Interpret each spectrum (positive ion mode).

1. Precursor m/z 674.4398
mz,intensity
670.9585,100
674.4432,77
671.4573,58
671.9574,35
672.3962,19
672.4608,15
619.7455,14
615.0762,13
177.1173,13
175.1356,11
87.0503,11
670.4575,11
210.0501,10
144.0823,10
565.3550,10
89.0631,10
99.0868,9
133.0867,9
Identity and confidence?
Unknown. Retention time: 495 s.

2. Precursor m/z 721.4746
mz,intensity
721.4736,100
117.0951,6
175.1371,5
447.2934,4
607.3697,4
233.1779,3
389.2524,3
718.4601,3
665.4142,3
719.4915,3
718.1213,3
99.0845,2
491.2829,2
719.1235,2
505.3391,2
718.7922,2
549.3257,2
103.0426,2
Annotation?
Precursor loses C4H8 to 665.4142. Retention time: 470 s.

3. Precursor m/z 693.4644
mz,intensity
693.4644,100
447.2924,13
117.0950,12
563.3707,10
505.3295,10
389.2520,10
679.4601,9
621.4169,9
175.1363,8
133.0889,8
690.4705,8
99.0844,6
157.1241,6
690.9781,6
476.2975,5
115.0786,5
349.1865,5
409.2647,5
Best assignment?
No confident match or formula. Retention time: 567 s.

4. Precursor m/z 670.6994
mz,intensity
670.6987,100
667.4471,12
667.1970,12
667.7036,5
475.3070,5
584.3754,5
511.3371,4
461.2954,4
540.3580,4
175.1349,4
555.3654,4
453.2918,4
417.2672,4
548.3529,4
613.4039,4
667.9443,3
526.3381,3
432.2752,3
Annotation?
No annotation. Retention time: 710 s.

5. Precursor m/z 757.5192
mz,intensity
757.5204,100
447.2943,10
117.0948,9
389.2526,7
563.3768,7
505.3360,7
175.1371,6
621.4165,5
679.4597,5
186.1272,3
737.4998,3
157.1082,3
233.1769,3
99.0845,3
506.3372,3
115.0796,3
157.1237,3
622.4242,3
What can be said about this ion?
No annotation. Retention time: 537 s.

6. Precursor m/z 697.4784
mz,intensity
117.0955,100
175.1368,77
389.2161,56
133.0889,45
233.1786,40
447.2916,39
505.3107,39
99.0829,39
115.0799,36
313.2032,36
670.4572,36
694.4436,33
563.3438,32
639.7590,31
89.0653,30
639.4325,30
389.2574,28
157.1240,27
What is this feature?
No confident match or formula. Retention time: 476 s.

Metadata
Source: Mus musculus
Acquired on: impact
Preparation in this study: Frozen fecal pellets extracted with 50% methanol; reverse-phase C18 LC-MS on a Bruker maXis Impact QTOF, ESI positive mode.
Infection phase: post
Treatment: Trypanosoma cruzi infection (CL+Luc)
Latitude and longitude as deposited: 32.84 N, 117.26 W
Material: feces
Health: Chagas disease (infected)
Extract: 50% methanol
Method: LC-MS C18 positive ESI, maXis Impact
Time: day 21 post-infection
Keywords: Chagas, fecal, Trypanosoma cruzi
